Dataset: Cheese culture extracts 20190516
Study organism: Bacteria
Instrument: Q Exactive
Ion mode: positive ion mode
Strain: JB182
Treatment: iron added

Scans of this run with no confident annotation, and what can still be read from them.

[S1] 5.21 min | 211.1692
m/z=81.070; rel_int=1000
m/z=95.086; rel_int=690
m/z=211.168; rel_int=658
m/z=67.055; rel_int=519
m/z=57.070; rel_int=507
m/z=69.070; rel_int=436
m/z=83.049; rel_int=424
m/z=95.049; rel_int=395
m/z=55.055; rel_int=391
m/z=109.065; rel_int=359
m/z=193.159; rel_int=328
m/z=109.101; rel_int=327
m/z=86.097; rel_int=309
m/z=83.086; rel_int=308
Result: Precursor loses H2O to 193.159. Fragments with one fitting formula: 109.101 C8H13+, 109.065 C7H9O+, 95.086 C7H11+, 95.049 C6H7O+, 83.086 C6H11+, 83.049 C5H7O+, 81.070 C6H9+, 69.070 C5H9+, 67.055 C5H7+, 57.070 C4H9+, 55.055 C4H7+.

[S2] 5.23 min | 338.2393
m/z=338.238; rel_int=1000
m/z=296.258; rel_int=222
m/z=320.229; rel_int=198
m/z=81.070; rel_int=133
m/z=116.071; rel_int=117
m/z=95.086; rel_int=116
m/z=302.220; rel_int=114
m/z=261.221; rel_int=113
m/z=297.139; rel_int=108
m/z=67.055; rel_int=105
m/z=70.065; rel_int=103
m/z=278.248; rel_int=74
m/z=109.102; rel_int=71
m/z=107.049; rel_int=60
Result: Precursor loses H2O to 320.229. Fragments with one fitting formula: 116.071 C5H10NO2+, 109.102 C8H13+, 107.049 C7H7O+, 95.086 C7H11+, 81.070 C6H9+, 70.065 C4H8N+, 67.055 C5H7+. Possible markers: 70.065 (proline immonium).

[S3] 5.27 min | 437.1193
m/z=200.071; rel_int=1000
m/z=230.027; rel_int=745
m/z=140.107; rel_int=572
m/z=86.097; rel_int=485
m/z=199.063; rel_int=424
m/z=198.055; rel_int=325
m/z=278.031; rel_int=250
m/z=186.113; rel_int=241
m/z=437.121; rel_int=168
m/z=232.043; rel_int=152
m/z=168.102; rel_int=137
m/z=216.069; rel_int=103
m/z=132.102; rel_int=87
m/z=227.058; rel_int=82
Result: Formula candidates: C19H21N2O10+ (score 0.80, explains 92%); C20H25N2O5S2+ (score 0.19, explains 100%). Top candidate: [M+H]+ of C19H20N2O10. If C19H21N2O10+: peaks explained: 278.031 C12H8NO7+, 200.071 C12H10NO2+, 198.055 C12H8NO2+, 186.113 C9H16NO3+, 168.102 C9H14NO2+, 140.107 C8H14NO+, 132.102 C6H14NO2+, 86.097 C5H12N+.

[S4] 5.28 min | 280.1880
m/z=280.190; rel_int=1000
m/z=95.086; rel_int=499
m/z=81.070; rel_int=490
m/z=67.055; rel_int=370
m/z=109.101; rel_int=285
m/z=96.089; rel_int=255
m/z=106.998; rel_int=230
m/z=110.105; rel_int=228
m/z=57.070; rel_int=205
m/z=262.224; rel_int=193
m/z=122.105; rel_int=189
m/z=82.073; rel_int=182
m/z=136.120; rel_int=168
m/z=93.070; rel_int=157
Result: Formula candidates: C12H30N3S2+ (score 0.21, explains 63%). Fragments with one fitting formula: 109.101 C8H13+, 95.086 C7H11+, 81.070 C6H9+, 67.055 C5H7+, 57.070 C4H9+.

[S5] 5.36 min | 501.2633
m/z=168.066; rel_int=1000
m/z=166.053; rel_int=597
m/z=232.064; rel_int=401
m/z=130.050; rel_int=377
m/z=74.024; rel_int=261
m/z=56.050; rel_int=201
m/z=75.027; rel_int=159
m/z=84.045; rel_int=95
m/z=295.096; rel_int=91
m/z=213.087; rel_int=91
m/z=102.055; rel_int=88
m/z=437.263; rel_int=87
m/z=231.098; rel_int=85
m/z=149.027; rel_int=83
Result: Formula candidates: C24H41N2O7S+ (score 0.26, explains 96%). Fragments with one fitting formula: 168.066 C8H10NO3+, 130.050 C5H8NO3+, 102.055 C4H8NO2+, 84.045 C4H6NO+, 74.024 C2H4NO2+, 56.050 C3H6N+.

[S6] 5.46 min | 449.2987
m/z=449.299; rel_int=1000; annotation=precursor
m/z=431.288; rel_int=438; annotation=C23H40N2NaO4+ loss of H2O
m/z=126.091; rel_int=291; annotation=C7H12NO+
m/z=151.048; rel_int=223; annotation=C5H8N2NaO2+
m/z=152.032; rel_int=205; annotation=C5H7NNaO3+
m/z=169.058; rel_int=175; annotation=C5H10N2NaO3+
m/z=84.081; rel_int=120; annotation=C5H10N+
m/z=189.124; rel_int=65; annotation=C8H17N2O3+
m/z=123.053; rel_int=56; annotation=C4H8N2NaO+
m/z=432.272; rel_int=54; annotation=C23H39NNaO5+ loss of NH3
m/z=302.247; rel_int=46; annotation=C18H33NNaO+ loss of C5H9NO4
m/z=414.262; rel_int=37
m/z=143.118; rel_int=25; annotation=C7H15N2O+
m/z=271.121; rel_int=18
Result: Likely formula C23H42N2O5 ([M+Na]+, ion C23H42N2NaO5+). Likely class: Carboxylic acids and derivatives. Another ion of the same compound would help confirm this.

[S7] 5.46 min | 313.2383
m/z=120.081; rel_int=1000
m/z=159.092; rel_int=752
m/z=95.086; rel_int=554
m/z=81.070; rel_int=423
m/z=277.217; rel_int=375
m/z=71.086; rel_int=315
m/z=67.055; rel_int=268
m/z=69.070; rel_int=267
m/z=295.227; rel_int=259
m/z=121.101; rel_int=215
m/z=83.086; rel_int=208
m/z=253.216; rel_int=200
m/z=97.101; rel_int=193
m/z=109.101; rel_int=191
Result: Precursor loses H2O to 295.227, 2 H2O to 277.217. Fragments with one fitting formula: 159.092 C10H11N2+, 121.101 C9H13+, 120.081 C8H10N+, 109.101 C8H13+, 97.101 C7H13+, 95.086 C7H11+, 83.086 C6H11+, 81.070 C6H9+, 71.086 C5H11+, 69.070 C5H9+, 67.055 C5H7+. Possible markers: 159.092 (tryptophan immonium), 120.081 (phenylalanine immonium).

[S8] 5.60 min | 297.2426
m/z=279.232; rel_int=1000; annotation=C18H31O2+ loss of H2O
m/z=81.070; rel_int=838; annotation=C6H9+
m/z=95.086; rel_int=768; annotation=C7H11+
m/z=67.055; rel_int=582; annotation=C5H7+
m/z=109.101; rel_int=550; annotation=C8H13+ loss of C10H20O3
m/z=97.101; rel_int=486; annotation=C7H13+
m/z=261.222; rel_int=428; annotation=C18H29O+ loss of 2 H2O
m/z=69.070; rel_int=410; annotation=C5H9+
m/z=135.117; rel_int=397; annotation=C10H15+ loss of C8H18O3
m/z=125.096; rel_int=373; annotation=C8H13O+ loss of C10H20O2
m/z=107.086; rel_int=346; annotation=C8H11+ loss of C10H22O3
m/z=93.070; rel_int=305; annotation=C7H9+
m/z=121.101; rel_int=292; annotation=C9H13+ loss of C9H20O3
m/z=83.086; rel_int=282; annotation=C6H11+
Result: A weak lead: FA 18:1;O2, C18H34O4, [M+H-H2O]+.
